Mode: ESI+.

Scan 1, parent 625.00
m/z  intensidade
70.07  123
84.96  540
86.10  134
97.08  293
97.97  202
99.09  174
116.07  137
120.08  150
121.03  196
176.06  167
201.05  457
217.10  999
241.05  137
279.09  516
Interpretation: Likely inorganic or metal-containing ion. A better scan would help confirm this. Observed at 2.3 min.

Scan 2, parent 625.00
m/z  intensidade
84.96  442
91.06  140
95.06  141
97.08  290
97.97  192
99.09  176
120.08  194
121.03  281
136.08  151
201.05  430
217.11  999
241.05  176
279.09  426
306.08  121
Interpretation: Likely inorganic or metal-containing ion. A better scan would help confirm this. Observed at 2.4 min.

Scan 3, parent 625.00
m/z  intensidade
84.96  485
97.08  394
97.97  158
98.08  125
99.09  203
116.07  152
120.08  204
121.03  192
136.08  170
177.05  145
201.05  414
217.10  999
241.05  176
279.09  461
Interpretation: Likely inorganic or metal-containing ion. A better scan would help confirm this. Observed at 2.4 min.

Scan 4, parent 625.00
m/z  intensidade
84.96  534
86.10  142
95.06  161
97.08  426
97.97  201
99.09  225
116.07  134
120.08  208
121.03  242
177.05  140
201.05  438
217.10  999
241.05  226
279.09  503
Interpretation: Likely inorganic or metal-containing ion. A better scan would help confirm this. Observed at 2.3 min.

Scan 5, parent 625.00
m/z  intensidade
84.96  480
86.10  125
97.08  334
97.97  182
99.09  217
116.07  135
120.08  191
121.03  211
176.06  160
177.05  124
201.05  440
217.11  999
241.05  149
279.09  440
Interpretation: Likely inorganic or metal-containing ion. A better scan would help confirm this. Observed at 2.3 min.

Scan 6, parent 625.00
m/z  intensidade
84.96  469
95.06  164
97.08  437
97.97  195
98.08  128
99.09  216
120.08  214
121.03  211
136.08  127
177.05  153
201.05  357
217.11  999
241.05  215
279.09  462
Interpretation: Likely inorganic or metal-containing ion. A better scan would help confirm this. Observed at 2.4 min.

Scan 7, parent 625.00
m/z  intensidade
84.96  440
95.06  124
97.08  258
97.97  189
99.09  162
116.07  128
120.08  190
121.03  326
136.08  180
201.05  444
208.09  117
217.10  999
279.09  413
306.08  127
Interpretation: Likely inorganic or metal-containing ion. A better scan would help confirm this. Observed at 2.4 min.

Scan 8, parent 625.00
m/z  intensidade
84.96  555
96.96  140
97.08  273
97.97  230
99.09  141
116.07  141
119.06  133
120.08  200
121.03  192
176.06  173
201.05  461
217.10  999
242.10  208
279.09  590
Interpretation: Likely inorganic or metal-containing ion. A better scan would help confirm this. Observed at 2.3 min.

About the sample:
Source given for the study: cover crops
This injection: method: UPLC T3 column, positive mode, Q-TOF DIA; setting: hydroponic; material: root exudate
Project: CoverCrop RootExudates LCMS/MS DIA
Keywords: cover crops, root exudates
Accession: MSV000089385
